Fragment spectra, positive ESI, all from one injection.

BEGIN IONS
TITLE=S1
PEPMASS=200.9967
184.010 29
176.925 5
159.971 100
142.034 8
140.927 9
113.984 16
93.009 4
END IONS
Likely inorganic or metal-containing ion. Estimated probability 0.65. Retention 0.3 min.

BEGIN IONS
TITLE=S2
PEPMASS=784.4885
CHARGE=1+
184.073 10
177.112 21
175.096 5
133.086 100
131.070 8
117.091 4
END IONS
Tentatively HO-PEG17-OH, OCCOCCOCCOCCOCCOCCOCCOCCOCCOCCOCCOCCOCCOCCOCCOCCOCCO (C34H70O18, [M+NH4]+). Class: Organooxygen compounds. Estimated probability 0.57. Retention 3.0 min.
Fragment ions: 131.070: C6H11O3+ | 133.086: C6H13O3+ | 175.096: C8H15O4+ | 177.112: C8H17O4+ | 184.073: C9H12O4+•
Chance of each structure for C34H70O18 [M+NH4]+: HO-PEG17-OH, OCCOCCOCCOCCOCCOCCOCCOCCOCCOCCOCCOCCOCCOCCOCCOCCOCCO (0.57) | not listed (0.43)

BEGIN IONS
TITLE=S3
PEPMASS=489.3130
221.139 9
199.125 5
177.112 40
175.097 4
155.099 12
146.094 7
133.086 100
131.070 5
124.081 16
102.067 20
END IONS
Low-mass fragments fit 133.086 C6H13O3+, 131.070 C6H11O3+. Retention 3.0 min.

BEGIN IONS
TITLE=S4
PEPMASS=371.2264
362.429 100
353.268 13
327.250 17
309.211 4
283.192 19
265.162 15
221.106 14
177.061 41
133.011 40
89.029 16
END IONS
Tentative composition C16H35O9+. Another ion of the same compound would help confirm this. Much of the strong signal is not assigned to this ion. Retention 3.1 min.

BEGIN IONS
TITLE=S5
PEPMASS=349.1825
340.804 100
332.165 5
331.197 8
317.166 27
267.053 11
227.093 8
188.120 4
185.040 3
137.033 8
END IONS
The ion is C14H30NaO8+. Another ion of the same compound would help confirm this. Retention 3.3 min.

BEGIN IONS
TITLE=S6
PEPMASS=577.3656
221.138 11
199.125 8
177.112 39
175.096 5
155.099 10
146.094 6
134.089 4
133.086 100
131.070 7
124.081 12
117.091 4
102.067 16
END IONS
Low-mass fragments fit 133.086 C6H13O3+, 131.070 C6H11O3+. Retention 3.8 min.

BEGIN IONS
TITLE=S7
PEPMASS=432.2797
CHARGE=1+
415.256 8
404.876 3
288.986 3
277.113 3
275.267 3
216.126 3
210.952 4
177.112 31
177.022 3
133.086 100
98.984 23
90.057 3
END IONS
Likely Nonaethylene glycol, OCCOCCOCCOCCOCCOCCOCCOCCOCCO or a close isomer (C18H38O10, [M+NH4]+). Class: Organooxygen compounds. Estimated probability 0.83. Retention 4.0 min.
Fragment ions: 133.086: C6H13O3+ | 177.112: C8H17O4+
Chance of each structure for C18H38O10 [M+NH4]+: Nonaethylene glycol, OCCOCCOCCOCCOCCOCCOCCOCCOCCO (0.39) | not listed (0.61)

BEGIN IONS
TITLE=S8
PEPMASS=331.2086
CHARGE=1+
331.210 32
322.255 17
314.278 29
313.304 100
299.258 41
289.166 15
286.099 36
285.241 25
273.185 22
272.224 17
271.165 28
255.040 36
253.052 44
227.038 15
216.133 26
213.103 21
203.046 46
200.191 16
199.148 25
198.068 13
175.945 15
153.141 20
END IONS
Tentative composition C15H32NaO6+. Another ion of the same compound would help confirm this. Much of the strong signal is not assigned to this ion. Retention 4.6 min.

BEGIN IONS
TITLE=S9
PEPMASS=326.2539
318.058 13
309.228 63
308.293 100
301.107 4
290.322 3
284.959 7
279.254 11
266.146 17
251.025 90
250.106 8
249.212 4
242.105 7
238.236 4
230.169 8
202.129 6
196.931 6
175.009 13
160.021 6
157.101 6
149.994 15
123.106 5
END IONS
Neutral losses: NH3 to 309.228. Retention 4.9 min.

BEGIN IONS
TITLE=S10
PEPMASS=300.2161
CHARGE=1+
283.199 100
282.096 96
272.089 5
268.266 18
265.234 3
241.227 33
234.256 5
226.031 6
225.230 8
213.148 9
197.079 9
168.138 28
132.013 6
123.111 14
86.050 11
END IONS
Tentative composition C16H30NO4+. A better scan would help confirm this. Much of the strong signal is not assigned to this ion. Retention 4.9 min.

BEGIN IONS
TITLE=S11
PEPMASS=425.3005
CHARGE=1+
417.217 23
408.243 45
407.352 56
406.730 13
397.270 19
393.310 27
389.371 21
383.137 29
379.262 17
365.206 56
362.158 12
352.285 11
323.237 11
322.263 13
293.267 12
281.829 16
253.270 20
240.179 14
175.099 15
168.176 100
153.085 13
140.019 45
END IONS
Tentative composition C23H41N2O5+. A better scan would help confirm this. Much of the strong signal is not assigned to this ion. Retention 5.0 min.

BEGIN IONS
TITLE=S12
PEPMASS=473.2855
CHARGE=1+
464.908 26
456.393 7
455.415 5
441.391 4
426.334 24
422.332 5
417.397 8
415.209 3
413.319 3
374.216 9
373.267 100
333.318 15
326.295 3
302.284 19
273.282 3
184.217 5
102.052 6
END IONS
Tentative composition C26H42NaO6+. Much of the strong signal is not assigned to this ion. Retention 5.3 min.

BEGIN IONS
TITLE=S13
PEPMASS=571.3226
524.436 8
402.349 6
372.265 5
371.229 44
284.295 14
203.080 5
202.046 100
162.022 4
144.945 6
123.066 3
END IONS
Unknown. Retention 5.3 min.

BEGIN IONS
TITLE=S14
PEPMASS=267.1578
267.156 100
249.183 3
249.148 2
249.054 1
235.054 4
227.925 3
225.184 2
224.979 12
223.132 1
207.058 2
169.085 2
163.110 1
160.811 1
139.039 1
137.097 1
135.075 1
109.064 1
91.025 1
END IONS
Neutral losses: H2O to 249.148. Low-mass fragments fit 139.039 C7H7O3+, 137.097 C9H13O+. Retention 5.6 min.

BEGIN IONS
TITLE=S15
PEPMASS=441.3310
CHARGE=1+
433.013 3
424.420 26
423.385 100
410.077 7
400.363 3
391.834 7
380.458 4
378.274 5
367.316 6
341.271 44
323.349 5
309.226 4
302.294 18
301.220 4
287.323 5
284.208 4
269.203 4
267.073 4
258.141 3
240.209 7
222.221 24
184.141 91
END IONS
The ion is C24H45N2O5+. A better scan would help confirm this. Much of the strong signal is not assigned to this ion. Retention 5.8 min.

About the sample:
Organism or sample type: Papio anubis
Instrument: LTQ Orbitrap Velos (Thermo Scientific)
Sample: material: fetal cardiac tissue
Project: MetaboLights MTBLS426 - GNPS Sexual dimorphism in the fetal cardiac response to maternal nutrient restriction.
Accession: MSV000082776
